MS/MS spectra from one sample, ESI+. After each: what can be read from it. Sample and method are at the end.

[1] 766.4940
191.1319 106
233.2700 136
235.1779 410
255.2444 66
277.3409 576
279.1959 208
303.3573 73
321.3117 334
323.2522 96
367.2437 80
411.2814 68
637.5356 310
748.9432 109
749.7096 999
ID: Ion formula C38H72NO14+; adduct and structure open. A better scan would help confirm this. Some main peaks are unassigned, so the spectrum may be mixed. Observed at 906 s.

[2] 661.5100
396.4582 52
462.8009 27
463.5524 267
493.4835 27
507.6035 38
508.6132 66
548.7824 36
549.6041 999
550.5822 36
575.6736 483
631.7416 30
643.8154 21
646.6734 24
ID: Likely inorganic or metal-containing ion. Observed at 896 s.

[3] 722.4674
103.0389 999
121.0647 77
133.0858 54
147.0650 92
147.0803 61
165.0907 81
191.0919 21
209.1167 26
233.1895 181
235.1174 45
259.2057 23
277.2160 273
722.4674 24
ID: Tentatively CC(C)(C)CC(C)(C)c1ccc(OCCOCCOCCOCCOCCOCCOCCOCCOCCOCCOCC(=O)O)cc1 (C36H64O13, [M+NH4]+). Observed at 924 s.
Ranked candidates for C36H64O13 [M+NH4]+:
  CC(C)(C)CC(C)(C)c1ccc(OCCOCCOCCOCCOCCOCCOCCOCCOCCOCCOCC(=O)O)cc1: 0.54
  CCCCCCCCc1ccc(OCCOCCOCCOCCOCCOCCOCCOCCOCCOCCOCC(=O)O)cc1: 0.14
  not listed: 0.32
Annotated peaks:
  103.0389 C4H7O3+
  121.0647 C8H9O+
  133.0858 C6H13O3+
  147.0650 C6H11O4+
  147.0803 C10H11O+
  165.0907 C10H13O2+
  233.1895 C16H25O+
  235.1174 C10H19O6+
  277.2160 C18H29O2+
  722.4674 precursor

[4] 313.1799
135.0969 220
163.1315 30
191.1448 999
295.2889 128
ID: Ion formula C20H25O3+; adduct and structure open. A better scan would help confirm this. Observed at 874 s.

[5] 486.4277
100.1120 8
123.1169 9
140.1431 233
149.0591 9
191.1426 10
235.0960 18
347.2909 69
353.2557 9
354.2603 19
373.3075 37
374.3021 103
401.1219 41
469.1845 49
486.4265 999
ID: Ion formula probably C28H52N7+. Observed at 836 s.
Ranked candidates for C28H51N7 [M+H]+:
  CCCCCCCCN(c1nc(N2CCCC2)nc(N2CCCC2)n1)C1CC(C)(C)NC(C)(C)C1: 0.22
  not listed: 0.78
Annotated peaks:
  140.1431 C9H18N+
  347.2909 C19H35N6+ (C9H17N lost)
  373.3075 C21H37N6+ (C7H15N lost)
  374.3021 C20H36N7+ (C8H16 lost)
  486.4265 precursor

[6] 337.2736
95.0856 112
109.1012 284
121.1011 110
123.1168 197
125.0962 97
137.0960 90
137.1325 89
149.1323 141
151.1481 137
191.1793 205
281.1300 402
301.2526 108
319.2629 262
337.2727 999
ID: Ion formula C21H37O3+; adduct and structure open. Observed at 923 s.
Annotated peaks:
  95.0856 C7H11+
  109.1012 C8H13+
  121.1011 C9H13+
  123.1168 C9H15+
  125.0962 C8H13O+
  137.0960 C9H13O+
  137.1325 C10H17+
  149.1323 C11H17+ (C10H20O3 lost)
  151.1481 C11H19+ (C10H18O3 lost)
  191.1793 C14H23+ (C7H14O3 lost)
  301.2526 C21H33O+ (2 H2O lost)
  319.2629 C21H35O2+ (H2O lost)
  337.2727 precursor

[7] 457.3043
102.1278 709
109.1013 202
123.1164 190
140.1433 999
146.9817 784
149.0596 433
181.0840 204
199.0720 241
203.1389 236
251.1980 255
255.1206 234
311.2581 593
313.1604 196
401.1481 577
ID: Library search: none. No confident formula. Small ions: 140.1433 C9H18N+, 123.1164 C9H15+, 109.1013 C8H13+, 102.1278 C6H16N+. Observed at 915 s.

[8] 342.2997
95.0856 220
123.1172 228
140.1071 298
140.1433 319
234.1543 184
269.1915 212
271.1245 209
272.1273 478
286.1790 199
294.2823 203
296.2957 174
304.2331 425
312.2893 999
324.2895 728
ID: Ion C20H40NO3+, likely [M+H]+ of C20H39NO3; structure open. Observed at 854 s.
Annotated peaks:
  95.0856 C7H11+
  123.1172 C9H15+
  140.1071 C8H14NO+
  140.1433 C9H18N+
  296.2957 C19H38NO+ (CH2O2 lost)
  312.2893 C19H38NO2+ (CH2O lost)
  324.2895 C20H38NO2+ (H2O lost)

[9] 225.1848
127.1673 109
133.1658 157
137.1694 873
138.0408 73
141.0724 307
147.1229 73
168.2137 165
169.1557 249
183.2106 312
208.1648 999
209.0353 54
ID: Ion formula C14H25O2+; adduct and structure open. A better scan would help confirm this. Some main peaks are unassigned, so the spectrum may be mixed. Observed at 879 s.

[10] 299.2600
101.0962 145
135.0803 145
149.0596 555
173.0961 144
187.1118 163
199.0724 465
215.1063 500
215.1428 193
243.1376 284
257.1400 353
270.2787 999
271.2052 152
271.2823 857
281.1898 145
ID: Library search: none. No confident formula. Observed at 917 s.

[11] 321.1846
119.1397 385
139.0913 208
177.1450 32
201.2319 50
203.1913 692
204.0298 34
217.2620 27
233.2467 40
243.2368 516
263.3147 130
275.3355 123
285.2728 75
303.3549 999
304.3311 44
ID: Ion formula C22H25O2+; adduct and structure open. A better scan would help confirm this. Some main peaks are unassigned, so the spectrum may be mixed. Observed at 832 s.

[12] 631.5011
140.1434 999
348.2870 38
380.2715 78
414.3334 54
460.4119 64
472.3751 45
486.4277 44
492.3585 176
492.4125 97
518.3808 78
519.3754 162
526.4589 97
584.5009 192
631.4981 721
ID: Tentatively C=C(CCCCCCCC(=O)OC1CC(C)(C)N(OCCCCCCCC)C(C)(C)C1)OOC1CC(C)(C)NC(C)(C)C1 or a related isomer (C36H68N2O5, [M+Na]+). Observed at 863 s.
Annotated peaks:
  140.1434 C9H18N+
  414.3334 C25H45NNaO2+
  472.3751 C28H51NNaO3+ (C8H17NO2 lost)
  518.3808 C29H53NNaO5+ (C7H15N lost)
  519.3754 C28H52N2NaO5+ (C8H16 lost)
  631.4981 precursor

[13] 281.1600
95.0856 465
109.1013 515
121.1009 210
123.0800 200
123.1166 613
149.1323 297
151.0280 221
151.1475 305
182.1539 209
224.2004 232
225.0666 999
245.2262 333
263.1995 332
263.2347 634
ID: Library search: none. No confident formula. Small ions: 151.1475 C11H19+. Observed at 878 s.

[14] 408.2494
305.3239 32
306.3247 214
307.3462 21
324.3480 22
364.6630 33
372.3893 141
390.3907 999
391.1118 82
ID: Ion formula probably C21H34N3O5+. A better scan would help confirm this. Some main peaks are unassigned, so the spectrum may be mixed. Observed at 868 s.

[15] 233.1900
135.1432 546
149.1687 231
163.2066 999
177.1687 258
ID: Ion formula C16H25O+; adduct and structure open. A better scan would help confirm this. Some main peaks are unassigned, so the spectrum may be mixed. Observed at 914 s.

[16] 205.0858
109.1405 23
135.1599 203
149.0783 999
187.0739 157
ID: Ion formula probably C12H13O3+. A better scan would help confirm this. Some main peaks are unassigned, so the spectrum may be mixed. Observed at 873 s.

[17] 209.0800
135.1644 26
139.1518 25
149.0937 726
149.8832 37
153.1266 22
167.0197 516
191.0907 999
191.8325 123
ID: Ion formula probably C11H13O4+. A better scan would help confirm this. Some main peaks are unassigned, so the spectrum may be mixed. Observed at 877 s.

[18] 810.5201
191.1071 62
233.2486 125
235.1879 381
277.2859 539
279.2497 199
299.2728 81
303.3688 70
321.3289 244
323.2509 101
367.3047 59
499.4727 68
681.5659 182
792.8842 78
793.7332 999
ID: Ion formula C40H76NO15+; adduct and structure open. A better scan would help confirm this. Some main peaks are unassigned, so the spectrum may be mixed. Observed at 895 s.

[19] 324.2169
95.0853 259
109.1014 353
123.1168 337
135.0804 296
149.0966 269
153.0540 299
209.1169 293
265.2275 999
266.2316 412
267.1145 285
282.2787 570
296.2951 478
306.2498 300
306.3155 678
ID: Ion formula probably C18H30NO4+. A better scan would help confirm this. Observed at 848 s.

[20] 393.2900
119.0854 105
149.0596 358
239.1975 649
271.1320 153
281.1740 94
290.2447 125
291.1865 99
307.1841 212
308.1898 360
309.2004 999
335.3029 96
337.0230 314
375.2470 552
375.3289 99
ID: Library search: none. No confident formula. Small ions: 119.0854 C9H11+. Observed at 832 s.

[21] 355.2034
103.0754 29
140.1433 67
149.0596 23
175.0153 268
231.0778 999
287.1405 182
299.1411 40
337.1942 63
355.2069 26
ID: Ion formula probably C19H32O4P+. Observed at 920 s.
Annotated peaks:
  175.0153 C6H8O4P+ (C13H24 lost)
  231.0778 C10H16O4P+ (C9H16 lost)
  287.1405 C14H24O4P+ (C5H8 lost)
  299.1411 C15H24O4P+ (C4H8 lost)
  337.1942 C19H30O3P+ (H2O lost)
  355.2069 precursor

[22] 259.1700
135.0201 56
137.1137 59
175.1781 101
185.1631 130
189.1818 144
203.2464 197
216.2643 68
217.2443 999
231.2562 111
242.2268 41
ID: Ion formula C17H23O2+; adduct and structure open. A better scan would help confirm this. Some main peaks are unassigned, so the spectrum may be mixed. Observed at 843 s.

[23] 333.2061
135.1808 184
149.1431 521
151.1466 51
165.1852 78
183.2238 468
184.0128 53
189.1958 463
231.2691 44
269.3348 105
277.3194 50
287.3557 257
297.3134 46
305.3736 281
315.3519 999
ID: Ion formula C20H29O4+; adduct and structure open. A better scan would help confirm this. Some main peaks are unassigned, so the spectrum may be mixed. Observed at 907 s.

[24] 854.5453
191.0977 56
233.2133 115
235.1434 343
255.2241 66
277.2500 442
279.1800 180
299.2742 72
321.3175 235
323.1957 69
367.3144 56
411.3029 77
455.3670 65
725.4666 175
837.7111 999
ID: Ion formula C42H80NO16+; adduct and structure open. A better scan would help confirm this. Observed at 881 s.

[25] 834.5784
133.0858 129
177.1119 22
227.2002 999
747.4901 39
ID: Tentatively CCCCCCCCCCCC(=O)OCCOCCOCCOCCOCCOCCOCCOCCOCCOCCOCCOCCOCCOCCO or a related isomer (C40H80O16, [M+NH4]+). Observed at 889 s.
Ranked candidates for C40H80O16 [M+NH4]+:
  CCCCCCCCCCCC(=O)OCCOCCOCCOCCOCCOCCOCCOCCOCCOCCOCCOCCOCCOCCO: 0.51
  not listed: 0.49
Annotated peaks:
  133.0858 C6H13O3+
  227.2002 C14H27O2+

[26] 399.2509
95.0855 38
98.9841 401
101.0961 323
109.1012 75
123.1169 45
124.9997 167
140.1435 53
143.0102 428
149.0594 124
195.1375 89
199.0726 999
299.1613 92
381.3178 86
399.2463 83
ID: [M+H]+ of C18H39O7P, probably Tri(butoxyethyl)phosphate, CCCCOCCOP(=O)(OCCOCCCC)OCCOCCCC. Likely class: Organic phosphoric acids and derivatives. Observed at 870 s.
Ranked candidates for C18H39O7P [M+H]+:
  Tri(butoxyethyl)phosphate, CCCCOCCOP(=O)(OCCOCCCC)OCCOCCCC: 0.87
  not listed: 0.13
Annotated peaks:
  98.9841 H4O4P+
  101.0961 C6H13O+ from *CCOCCCC
  109.1012 C8H13+
  123.1169 C9H15+
  124.9997 C2H6O4P+
  143.0102 C2H8O5P+
  149.0594 C9H9O2+
  195.1375 C12H19O2+
  199.0726 C6H16O5P+
  299.1613 C12H28O6P+ from *OP(=O)(OCCOCCCC)OCCOCCCC
  399.2463 precursor

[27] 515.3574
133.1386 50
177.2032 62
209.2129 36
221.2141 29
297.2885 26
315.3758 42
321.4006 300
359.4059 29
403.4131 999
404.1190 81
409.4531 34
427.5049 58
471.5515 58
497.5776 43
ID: Ion formula C28H51O8+; adduct and structure open. A better scan would help confirm this. Some main peaks are unassigned, so the spectrum may be mixed. Observed at 876 s.

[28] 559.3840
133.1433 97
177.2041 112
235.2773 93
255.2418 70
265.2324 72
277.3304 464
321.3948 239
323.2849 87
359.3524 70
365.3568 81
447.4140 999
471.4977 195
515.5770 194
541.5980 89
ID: Ion formula C30H55O9+; adduct and structure open. A better scan would help confirm this. Some main peaks are unassigned, so the spectrum may be mixed. Observed at 863 s.

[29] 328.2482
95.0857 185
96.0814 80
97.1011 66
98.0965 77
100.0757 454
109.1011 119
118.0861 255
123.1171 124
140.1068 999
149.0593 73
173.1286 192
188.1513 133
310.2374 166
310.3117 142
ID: Ion formula probably C18H34NO4+. Observed at 902 s.
Annotated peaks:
  95.0857 C7H11+
  96.0814 C6H10N+
  97.1011 C7H13+
  98.0965 C6H12N+
  100.0757 C5H10NO+
  109.1011 C8H13+
  118.0861 C5H12NO2+
  123.1171 C9H15+
  140.1068 C8H14NO+ (C10H20O3 lost)
  149.0593 C9H9O2+ (C9H25NO2 lost)
  310.2374 C18H32NO3+ (H2O lost)

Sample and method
Sample origin: Homo sapiens
MS platform: LTQ Orbitrap Velos
Method: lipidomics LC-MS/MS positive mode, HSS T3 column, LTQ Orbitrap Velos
Treatment: mock infection
Time: 12 h
Material: primary human airway epithelial cells
Project: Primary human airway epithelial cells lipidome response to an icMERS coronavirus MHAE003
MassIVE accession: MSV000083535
